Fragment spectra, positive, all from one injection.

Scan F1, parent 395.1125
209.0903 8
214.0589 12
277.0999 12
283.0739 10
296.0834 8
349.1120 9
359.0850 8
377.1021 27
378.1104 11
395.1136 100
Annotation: Precursor loses H2O to 377.1021. Ranked ion formulas (unconfirmed): C19H19F3N2O2P+ 0.30. RT = 1.2 min

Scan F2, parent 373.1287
163.0408 41 C9H7O3+
253.0814 64
265.0615 50
267.0968 31
277.0877 70 C18H13O3+ (loss of C2H8O4)
280.0708 34
291.1010 56
292.0982 39
295.0947 71 C18H15O4+ (loss of C2H6O3)
319.0964 100 C20H15O4+ (loss of 3 H2O)
Annotation: Ion C20H21O7+, likely [M+H]+ of C20H20O7; structure open. A better scan would help confirm this. RT = 1.3 min.
Chance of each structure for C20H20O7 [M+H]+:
  13% Spectomycin A1, COC(=CC(=O)O)C1c2cc3cccc(OC)c3c(O)c2C(=O)CC1(C)O
  87% other

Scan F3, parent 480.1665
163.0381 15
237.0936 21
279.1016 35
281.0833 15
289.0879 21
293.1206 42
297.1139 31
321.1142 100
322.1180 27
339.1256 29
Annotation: Ranked ion formulas (unconfirmed): C26H26NO8+ 0.16. RT = 1.6 min

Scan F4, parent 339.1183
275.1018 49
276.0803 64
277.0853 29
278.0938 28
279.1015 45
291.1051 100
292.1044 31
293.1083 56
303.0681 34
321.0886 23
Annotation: Tentative composition C20H17O5+. The selected precursor is its M+2 isotope peak. RT = 1.6 min

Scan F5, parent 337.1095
248.0868 16
275.1016 19
276.0792 45
277.0851 27 C18H13O3+ (loss of C2H4O2)
279.0938 16
291.1028 100
292.1031 27
293.1111 12
303.0698 21
319.0966 21 C20H15O4+ (loss of H2O)
Annotation: Ion C20H17O5+, likely [M+H]+ of C20H16O5; structure open. RT = 1.6 min.
Chance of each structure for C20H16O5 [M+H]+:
  12% COc1cccc2c1C(=O)c1ccc3c(c1C2=O)C(=O)CC(C)(O)C3
  9% Fujianmycin B, COc1cccc2c1C(=O)c1ccc3c(c1C2=O)C(=O)CC(C)C3O
  79% other

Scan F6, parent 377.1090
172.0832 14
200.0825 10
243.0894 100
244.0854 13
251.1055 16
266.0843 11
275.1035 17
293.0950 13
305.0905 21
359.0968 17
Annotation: Precursor loses H2O to 359.0968. Ranked ion formulas (unconfirmed): C18H19FN2O4P+ 0.38. RT = 1.6 min

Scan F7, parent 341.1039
149.0218 41 C8H5O3+
237.0565 49 C15H9O3+
239.0706 40 C15H11O3+
249.0894 32 C17H13O2+ (loss of C2H4O4)
263.0729 36 C17H11O3+ (loss of C2H6O3)
265.0531 100
277.0874 81 C18H13O3+ (loss of CH2O2 + H2O)
281.0794 40 C17H13O4+ (loss of C2H4O2)
305.0822 47 C19H13O4+ (loss of 2 H2O)
323.0941 48 C19H15O5+ (loss of H2O)
Annotation: Ion C19H17O6+, likely [M+H]+ of C19H16O6; structure open. RT = 1.7 min

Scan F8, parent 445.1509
265.0884 40 C17H13O3+
291.1015 82
293.0864 78 C11H17O9+
307.1014 63 C12H19O9+
309.1129 34 C19H17O4+
311.0929 48 C18H15O5+
351.1244 100 C21H19O5+ (loss of C2H6O4)
353.1037 51 C20H17O6+ (loss of C3H8O3)
379.1188 42 C22H19O6+ (loss of CH6O3)
397.1293 79 C22H21O7+ (loss of CH4O2)
Annotation: Tentative composition C23H25O9+. RT = 1.7 min.
Chance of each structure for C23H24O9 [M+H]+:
  32% COc1ccc(C2=C(c3cc(OC)c(OC)c(OC)c3)C(=O)C(O)C2)cc1OCC(=O)O
  68% other

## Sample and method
Organism: Streptomyces sp. QL37
Mass spectrometer: microTOF LC
Preparation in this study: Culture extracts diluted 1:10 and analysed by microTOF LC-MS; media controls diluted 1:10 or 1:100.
Sample metadata: medium: minimal medium (MM); genotype: overexpression of SARP under ermE promoter
Data set: Streptomyces species QL37 standards
Repository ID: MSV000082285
